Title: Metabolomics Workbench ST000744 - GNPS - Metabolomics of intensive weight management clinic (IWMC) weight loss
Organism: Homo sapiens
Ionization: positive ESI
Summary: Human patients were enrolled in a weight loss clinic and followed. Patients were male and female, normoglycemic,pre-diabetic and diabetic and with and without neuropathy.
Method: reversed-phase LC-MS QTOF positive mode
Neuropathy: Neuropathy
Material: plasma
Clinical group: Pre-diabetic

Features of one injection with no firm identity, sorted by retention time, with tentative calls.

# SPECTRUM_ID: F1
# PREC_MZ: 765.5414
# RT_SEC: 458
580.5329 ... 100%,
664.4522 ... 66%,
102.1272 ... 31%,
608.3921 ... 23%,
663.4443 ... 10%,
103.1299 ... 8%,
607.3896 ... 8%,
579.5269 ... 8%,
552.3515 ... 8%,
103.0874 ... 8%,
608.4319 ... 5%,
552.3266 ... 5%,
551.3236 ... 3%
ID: Fragments with one fitting formula: 103.0874 C4H11N2O+, 102.1272 C6H16N+.

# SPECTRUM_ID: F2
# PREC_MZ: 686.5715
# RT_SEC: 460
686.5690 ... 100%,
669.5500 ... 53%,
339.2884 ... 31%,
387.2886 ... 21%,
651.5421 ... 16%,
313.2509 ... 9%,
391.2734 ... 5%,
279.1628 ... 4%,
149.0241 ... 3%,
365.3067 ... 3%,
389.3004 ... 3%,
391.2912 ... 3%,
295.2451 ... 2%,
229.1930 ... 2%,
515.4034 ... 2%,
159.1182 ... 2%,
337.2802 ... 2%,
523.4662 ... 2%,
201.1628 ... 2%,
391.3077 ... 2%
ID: The ion is C43H76NO5+. This scan alone may not settle the call.

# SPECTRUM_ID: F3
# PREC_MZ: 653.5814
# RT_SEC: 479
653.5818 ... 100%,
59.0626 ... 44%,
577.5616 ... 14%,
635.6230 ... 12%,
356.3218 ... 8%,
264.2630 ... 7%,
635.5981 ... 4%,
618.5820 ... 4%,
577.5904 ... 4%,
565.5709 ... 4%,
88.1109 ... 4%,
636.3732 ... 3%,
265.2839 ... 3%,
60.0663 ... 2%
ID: Tentative composition C39H77N2O5+. This ion alone may not settle the call.

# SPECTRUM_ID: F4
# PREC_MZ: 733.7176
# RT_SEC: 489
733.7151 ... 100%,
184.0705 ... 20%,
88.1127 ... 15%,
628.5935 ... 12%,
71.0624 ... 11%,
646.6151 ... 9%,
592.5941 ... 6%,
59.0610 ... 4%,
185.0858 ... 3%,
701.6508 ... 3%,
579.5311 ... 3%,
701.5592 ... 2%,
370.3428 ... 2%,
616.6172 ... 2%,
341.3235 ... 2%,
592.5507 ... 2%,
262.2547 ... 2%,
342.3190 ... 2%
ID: Fragments with one fitting formula: 88.1127 C5H14N+, 59.0610 C2H7N2+.

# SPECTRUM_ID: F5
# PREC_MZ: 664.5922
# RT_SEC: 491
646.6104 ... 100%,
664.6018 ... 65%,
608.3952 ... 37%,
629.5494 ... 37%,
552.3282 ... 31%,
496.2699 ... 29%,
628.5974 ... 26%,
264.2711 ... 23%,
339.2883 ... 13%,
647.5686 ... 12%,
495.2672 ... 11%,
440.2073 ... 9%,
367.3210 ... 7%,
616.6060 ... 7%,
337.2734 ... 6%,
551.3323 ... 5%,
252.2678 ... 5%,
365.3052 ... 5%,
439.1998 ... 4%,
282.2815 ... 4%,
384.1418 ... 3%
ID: Tentative composition C41H78NO5+. This scan alone may not settle the call.

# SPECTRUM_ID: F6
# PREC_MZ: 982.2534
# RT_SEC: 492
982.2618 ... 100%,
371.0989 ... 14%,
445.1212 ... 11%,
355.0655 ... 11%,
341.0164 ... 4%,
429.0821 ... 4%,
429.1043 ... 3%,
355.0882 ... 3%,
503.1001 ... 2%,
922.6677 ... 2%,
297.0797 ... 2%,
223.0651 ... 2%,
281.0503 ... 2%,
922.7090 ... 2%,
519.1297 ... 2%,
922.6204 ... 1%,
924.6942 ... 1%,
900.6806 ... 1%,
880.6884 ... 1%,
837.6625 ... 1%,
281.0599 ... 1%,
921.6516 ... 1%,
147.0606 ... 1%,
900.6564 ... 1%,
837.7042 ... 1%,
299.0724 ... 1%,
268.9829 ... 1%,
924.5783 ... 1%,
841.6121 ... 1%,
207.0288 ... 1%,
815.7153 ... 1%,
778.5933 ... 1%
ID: Reads as siloxane background ion. (p = 0.95)

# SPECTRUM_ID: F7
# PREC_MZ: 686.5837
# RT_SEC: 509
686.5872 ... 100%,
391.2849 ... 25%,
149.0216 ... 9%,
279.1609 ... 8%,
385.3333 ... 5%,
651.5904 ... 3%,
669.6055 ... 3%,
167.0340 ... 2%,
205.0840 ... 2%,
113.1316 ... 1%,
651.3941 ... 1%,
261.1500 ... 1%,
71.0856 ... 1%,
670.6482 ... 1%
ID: Tentative composition C42H81KNO3+. This ion alone may not settle the call.

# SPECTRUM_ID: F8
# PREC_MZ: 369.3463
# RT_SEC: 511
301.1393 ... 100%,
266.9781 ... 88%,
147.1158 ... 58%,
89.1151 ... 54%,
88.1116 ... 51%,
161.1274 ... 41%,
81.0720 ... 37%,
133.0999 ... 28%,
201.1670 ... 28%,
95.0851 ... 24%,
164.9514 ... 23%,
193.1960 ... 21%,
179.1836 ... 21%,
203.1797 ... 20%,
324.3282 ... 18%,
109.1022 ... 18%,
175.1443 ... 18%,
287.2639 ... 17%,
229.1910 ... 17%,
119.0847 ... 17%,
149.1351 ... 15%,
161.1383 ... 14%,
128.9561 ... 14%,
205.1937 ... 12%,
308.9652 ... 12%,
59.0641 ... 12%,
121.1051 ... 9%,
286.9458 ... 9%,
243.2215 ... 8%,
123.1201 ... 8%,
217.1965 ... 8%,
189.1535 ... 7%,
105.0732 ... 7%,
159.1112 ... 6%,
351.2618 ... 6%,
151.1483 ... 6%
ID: Fragments with one fitting formula: 151.1483 C11H19+, 147.1158 C11H15+, 119.0847 C9H11+, 95.0851 C7H11+, 88.1116 C5H14N+.

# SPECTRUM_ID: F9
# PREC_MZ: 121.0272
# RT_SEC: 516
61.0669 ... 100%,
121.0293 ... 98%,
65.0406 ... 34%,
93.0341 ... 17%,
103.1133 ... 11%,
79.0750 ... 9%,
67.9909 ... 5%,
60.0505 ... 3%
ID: Ion C7H5O2+, likely [M+H]+ of C7H4O2; structure open. Much of the strong signal is not assigned to this ion.

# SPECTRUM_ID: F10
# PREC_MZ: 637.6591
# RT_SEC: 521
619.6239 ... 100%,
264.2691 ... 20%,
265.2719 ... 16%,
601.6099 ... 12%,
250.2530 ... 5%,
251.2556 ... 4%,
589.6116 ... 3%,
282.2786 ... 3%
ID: Tentative formulas, best first: C41H85N2O2+ 0.19.

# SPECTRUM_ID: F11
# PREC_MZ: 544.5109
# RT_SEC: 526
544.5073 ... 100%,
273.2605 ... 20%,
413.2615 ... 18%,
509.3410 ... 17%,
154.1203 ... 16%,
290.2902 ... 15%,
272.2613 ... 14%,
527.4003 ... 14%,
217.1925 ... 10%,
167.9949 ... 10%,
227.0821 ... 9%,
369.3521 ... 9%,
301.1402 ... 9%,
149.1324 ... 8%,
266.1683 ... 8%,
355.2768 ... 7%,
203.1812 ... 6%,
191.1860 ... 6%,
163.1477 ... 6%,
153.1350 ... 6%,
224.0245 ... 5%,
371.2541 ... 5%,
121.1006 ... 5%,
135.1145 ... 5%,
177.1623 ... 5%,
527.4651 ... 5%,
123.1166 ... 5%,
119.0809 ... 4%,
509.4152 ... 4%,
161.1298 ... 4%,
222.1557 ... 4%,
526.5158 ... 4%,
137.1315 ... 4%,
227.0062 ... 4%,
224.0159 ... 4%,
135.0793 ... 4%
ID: Tentative composition C36H66NO2+. This scan alone may not settle the call.

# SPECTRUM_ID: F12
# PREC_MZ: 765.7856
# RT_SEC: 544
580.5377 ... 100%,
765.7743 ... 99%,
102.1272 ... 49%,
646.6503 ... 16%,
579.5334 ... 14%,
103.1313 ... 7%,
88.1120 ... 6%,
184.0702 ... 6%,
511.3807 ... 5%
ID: Fragments with one fitting formula: 102.1272 C6H16N+, 88.1120 C5H14N+.

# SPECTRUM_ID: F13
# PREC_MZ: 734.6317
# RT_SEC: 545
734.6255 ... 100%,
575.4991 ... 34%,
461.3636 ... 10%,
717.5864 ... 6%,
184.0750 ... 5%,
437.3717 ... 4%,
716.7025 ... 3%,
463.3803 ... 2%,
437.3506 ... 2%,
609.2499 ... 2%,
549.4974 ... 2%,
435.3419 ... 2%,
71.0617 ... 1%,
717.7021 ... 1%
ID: Ion C45H84NO6+, likely [M+NH4]+ of C45H80O6; structure open. Class: Glycerolipids. (p = 0.84).
Peak formulas, by exact mass: 184.0750: C12H10NO+; 461.3636: C29H49O4+; 575.4991: C37H67O4+; 734.6255: C45H84NO6+ (precursor)

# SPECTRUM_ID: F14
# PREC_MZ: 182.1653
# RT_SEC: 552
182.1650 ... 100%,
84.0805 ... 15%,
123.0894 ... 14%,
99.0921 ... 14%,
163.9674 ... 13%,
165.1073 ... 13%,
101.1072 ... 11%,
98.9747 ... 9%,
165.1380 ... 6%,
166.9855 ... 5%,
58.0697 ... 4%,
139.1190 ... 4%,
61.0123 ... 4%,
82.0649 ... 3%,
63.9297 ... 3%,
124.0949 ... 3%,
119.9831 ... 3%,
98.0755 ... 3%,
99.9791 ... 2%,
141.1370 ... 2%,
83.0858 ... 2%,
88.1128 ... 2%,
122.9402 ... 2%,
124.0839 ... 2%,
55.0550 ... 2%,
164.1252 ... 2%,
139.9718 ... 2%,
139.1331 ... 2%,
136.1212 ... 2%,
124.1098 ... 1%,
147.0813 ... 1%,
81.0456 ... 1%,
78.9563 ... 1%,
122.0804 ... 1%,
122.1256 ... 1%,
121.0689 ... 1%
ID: Ion C10H20N3+, likely [M+H]+ of C10H19N3; structure open.

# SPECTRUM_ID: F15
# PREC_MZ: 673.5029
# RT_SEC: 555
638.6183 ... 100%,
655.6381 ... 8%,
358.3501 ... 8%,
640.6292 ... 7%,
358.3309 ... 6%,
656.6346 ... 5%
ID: Reads as inorganic or metal-containing ion. (p = 0.80)

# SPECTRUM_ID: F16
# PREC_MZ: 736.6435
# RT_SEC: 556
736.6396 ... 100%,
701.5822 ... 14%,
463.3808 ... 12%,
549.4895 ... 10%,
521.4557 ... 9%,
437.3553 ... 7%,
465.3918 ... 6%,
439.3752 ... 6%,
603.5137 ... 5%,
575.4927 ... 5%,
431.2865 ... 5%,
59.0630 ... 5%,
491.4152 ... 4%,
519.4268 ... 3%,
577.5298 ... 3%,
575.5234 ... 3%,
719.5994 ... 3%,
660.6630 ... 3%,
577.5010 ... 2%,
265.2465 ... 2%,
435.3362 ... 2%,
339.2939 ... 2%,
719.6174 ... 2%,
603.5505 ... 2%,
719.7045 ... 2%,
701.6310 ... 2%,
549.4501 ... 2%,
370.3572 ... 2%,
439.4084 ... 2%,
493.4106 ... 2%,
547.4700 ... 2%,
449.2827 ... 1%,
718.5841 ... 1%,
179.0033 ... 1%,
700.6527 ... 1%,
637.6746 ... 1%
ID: Tentative composition C45H86NO6+.
